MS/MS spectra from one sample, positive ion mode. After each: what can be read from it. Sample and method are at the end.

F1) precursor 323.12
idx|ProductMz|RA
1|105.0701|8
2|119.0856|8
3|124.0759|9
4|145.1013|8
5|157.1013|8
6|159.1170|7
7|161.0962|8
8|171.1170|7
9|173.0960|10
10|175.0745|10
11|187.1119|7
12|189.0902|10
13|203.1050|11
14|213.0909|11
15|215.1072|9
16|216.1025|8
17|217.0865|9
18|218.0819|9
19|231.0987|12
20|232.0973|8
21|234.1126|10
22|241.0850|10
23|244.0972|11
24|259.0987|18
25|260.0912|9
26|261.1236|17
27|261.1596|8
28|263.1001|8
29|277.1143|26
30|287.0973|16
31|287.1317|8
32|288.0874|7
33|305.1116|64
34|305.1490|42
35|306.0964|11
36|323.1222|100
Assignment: Small ions: 171.1170 C13H15+, 159.1170 C12H15+, 145.1013 C11H13+, 124.0759 C7H10NO+, 119.0856 C9H11+, 105.0701 C8H9+. No confident formula. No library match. Elutes at 2.8 min.

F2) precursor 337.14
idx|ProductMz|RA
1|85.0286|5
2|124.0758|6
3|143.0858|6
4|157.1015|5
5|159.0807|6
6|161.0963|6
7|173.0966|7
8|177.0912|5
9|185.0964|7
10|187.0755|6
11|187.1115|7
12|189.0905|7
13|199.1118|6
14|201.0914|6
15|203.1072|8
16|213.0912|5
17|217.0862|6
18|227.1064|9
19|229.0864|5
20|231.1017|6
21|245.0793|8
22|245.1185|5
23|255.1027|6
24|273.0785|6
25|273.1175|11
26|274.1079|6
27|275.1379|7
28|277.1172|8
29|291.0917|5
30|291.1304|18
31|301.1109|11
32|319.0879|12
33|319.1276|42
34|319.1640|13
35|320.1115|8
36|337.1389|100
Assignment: Small ions: 143.0858 C11H11+, 124.0758 C7H10NO+, 85.0286 C4H5O2+. No confident formula. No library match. Elutes at 2.9 min.

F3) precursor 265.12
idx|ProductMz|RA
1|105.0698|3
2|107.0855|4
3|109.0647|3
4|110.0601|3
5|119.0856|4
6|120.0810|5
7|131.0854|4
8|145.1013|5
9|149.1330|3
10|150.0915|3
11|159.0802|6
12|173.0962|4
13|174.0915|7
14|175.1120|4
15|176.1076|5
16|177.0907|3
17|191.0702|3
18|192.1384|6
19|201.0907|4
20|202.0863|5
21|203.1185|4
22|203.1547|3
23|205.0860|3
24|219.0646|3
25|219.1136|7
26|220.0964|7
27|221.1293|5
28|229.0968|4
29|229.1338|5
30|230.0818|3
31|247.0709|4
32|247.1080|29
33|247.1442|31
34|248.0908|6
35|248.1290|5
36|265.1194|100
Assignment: Small ions: 150.0915 C9H12NO+, 145.1013 C11H13+, 131.0854 C10H11+, 120.0810 C8H10N+, 119.0856 C9H11+, 110.0601 C6H8NO+, 109.0647 C7H9O+, 107.0855 C8H11+, 105.0698 C8H9+. Possible markers: 120.0810 (phenylalanine immonium). No confident formula. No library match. Elutes at 2.9 min.

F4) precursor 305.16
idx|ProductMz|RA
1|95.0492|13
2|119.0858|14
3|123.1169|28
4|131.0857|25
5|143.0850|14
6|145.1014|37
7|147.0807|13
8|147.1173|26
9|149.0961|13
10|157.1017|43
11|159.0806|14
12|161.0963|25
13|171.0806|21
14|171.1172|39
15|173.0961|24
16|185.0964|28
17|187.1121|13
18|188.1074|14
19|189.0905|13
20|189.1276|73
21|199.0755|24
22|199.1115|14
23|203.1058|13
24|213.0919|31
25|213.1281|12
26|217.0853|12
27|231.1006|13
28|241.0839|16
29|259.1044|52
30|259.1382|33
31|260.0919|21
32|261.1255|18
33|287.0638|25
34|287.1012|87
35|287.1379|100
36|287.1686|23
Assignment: Reads as calcium adduct ion (CaC9H28N3O4Na+). Elutes at 2.9 min.

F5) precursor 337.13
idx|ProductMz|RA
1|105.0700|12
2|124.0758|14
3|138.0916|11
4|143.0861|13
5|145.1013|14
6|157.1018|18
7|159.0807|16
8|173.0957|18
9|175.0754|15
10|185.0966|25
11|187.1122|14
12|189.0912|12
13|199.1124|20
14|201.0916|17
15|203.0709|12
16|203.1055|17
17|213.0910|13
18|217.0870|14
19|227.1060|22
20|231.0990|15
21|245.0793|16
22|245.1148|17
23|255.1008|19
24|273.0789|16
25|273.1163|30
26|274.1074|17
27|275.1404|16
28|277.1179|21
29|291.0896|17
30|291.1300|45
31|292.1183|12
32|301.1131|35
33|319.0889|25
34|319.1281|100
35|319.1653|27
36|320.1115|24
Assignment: Small ions: 145.1013 C11H13+, 143.0861 C11H11+, 138.0916 C8H12NO+, 124.0758 C7H10NO+, 105.0700 C8H9+. No confident formula. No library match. Elutes at 2.9 min.

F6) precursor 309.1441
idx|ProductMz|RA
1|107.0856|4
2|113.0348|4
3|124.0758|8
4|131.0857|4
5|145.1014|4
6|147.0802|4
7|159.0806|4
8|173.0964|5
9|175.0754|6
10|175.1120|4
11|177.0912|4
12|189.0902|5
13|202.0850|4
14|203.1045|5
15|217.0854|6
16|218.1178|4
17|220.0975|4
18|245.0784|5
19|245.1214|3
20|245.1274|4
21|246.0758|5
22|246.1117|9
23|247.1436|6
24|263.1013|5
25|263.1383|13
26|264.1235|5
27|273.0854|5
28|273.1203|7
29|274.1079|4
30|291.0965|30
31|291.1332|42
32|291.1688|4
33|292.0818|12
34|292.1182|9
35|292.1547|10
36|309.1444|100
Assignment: Small ions: 145.1014 C11H13+, 131.0857 C10H11+, 124.0758 C7H10NO+, 113.0348 C4H5N2O2+, 107.0856 C8H11+. No confident formula. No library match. Elutes at 2.9 min.

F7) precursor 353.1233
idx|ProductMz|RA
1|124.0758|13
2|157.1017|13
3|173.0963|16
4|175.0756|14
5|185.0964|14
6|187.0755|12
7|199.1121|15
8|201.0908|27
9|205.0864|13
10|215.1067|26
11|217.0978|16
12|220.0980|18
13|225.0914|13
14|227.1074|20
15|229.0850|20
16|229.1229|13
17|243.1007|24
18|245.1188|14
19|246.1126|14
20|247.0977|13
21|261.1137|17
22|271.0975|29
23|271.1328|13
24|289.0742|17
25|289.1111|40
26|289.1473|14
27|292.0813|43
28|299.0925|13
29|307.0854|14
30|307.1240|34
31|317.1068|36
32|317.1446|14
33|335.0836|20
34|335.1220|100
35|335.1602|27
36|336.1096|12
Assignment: Small ions: 124.0758 C7H10NO+. No confident formula. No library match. Elutes at 2.9 min.

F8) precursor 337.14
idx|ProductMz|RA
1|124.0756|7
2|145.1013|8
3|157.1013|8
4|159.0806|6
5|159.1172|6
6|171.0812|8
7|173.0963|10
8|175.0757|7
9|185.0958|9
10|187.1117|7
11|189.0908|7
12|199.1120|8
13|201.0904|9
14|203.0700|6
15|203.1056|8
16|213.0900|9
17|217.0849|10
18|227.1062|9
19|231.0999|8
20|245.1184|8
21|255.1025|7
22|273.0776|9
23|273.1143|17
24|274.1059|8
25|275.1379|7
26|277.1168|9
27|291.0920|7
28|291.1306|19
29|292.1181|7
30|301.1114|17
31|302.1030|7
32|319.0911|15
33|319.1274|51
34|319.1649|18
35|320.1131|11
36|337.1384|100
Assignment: Small ions: 159.1172 C12H15+, 145.1013 C11H13+, 124.0756 C7H10NO+. No confident formula. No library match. Elutes at 3.0 min.

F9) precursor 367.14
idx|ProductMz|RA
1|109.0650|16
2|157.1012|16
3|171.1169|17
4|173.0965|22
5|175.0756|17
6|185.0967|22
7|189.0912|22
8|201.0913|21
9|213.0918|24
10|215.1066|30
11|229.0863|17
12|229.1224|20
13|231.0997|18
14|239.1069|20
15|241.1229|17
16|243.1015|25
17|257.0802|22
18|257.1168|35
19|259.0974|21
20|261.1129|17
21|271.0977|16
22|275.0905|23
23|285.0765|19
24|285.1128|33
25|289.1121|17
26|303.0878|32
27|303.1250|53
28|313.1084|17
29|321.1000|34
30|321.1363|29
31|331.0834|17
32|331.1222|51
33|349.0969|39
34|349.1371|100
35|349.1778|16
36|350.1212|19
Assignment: Small ions: 171.1169 C13H15+, 109.0650 C7H9O+. No confident formula. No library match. Elutes at 3.0 min.

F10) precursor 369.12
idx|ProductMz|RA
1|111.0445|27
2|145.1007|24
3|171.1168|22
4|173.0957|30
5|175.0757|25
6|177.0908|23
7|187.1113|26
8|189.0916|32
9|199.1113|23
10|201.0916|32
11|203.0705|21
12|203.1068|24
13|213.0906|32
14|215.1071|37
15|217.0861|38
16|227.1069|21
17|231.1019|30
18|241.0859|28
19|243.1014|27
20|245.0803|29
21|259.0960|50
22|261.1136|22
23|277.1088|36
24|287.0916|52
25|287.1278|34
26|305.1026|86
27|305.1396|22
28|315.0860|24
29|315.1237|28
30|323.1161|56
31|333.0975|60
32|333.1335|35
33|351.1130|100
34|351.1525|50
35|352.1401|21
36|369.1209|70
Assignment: Small ions: 171.1168 C13H15+, 111.0445 C6H7O2+. No confident formula. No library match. Elutes at 3.0 min.

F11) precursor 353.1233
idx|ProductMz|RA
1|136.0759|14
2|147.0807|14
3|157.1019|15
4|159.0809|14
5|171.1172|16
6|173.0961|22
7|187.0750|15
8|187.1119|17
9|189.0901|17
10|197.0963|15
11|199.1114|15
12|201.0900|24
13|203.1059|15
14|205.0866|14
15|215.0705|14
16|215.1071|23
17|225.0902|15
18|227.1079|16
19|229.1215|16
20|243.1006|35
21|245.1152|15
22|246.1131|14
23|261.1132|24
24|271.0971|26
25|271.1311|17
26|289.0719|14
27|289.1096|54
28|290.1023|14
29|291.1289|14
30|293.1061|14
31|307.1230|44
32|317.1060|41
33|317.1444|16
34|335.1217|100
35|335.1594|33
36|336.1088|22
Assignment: Small ions: 136.0759 C8H10NO+. No confident formula. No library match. Elutes at 3.0 min.

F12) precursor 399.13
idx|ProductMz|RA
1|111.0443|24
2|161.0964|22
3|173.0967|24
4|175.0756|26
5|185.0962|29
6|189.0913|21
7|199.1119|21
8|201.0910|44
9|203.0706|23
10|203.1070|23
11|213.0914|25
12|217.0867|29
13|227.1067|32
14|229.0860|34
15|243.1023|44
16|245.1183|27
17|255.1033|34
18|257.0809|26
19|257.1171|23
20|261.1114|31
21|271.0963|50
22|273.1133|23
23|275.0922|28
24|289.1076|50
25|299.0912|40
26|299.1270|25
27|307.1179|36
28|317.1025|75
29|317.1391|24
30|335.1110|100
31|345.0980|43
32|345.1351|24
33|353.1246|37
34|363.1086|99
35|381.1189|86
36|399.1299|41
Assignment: Reads as calcium adduct ion (CaC15H28O8Na+). Elutes at 3.0 min.

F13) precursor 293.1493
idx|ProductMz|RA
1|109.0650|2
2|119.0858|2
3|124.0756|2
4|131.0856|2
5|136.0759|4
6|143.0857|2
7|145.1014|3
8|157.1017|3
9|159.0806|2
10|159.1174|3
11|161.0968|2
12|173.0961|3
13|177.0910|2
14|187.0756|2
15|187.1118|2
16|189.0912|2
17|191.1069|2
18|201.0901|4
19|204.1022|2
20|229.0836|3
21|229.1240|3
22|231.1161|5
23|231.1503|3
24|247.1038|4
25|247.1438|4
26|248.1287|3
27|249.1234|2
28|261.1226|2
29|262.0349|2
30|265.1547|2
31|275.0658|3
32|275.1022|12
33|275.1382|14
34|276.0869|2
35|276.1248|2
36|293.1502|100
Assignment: Small ions: 159.1174 C12H15+, 145.1014 C11H13+, 143.0857 C11H11+, 136.0759 C8H10NO+, 131.0856 C10H11+, 124.0756 C7H10NO+, 119.0858 C9H11+, 109.0650 C7H9O+. Possible markers: 136.0759 (tyrosine immonium). No confident formula. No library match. Elutes at 3.0 min.

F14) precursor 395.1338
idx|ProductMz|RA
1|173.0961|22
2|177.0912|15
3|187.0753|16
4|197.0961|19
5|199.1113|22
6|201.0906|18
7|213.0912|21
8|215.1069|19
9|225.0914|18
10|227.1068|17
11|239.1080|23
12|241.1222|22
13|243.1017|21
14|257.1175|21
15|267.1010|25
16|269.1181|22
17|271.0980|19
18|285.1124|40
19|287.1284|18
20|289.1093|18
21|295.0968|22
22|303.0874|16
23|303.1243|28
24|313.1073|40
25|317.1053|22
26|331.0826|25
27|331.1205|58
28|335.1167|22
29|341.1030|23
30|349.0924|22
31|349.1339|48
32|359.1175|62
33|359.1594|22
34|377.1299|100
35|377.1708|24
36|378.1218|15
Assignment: No confident formula. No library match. Elutes at 3.0 min.

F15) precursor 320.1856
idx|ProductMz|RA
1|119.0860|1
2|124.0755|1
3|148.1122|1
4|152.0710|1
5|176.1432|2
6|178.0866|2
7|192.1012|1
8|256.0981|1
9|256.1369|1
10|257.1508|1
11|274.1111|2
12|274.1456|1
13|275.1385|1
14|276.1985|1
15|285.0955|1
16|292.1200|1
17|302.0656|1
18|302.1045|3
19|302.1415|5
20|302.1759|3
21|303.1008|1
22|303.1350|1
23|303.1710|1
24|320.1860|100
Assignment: Small ions: 152.0710 C8H10NO2+, 148.1122 C10H14N+, 124.0755 C7H10NO+, 119.0860 C9H11+. No confident formula. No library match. Elutes at 3.1 min.

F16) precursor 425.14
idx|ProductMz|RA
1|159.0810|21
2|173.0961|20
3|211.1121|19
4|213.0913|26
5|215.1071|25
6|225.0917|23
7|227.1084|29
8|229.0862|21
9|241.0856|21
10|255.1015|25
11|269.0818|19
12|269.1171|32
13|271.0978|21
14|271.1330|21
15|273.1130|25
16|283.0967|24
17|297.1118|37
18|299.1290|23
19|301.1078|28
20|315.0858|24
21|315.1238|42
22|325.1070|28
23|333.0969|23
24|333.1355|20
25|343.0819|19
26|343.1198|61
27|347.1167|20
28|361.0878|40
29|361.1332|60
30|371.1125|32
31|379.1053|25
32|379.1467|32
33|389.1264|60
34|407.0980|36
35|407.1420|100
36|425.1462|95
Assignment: Reads as calcium adduct ion (CaC15H31NO8S+). Elutes at 3.1 min.

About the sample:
Source given for the study: environmental samples
Acquired on: Q Exactive
Method: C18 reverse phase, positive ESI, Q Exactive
Material: seawater dissolved organic matter
Extract: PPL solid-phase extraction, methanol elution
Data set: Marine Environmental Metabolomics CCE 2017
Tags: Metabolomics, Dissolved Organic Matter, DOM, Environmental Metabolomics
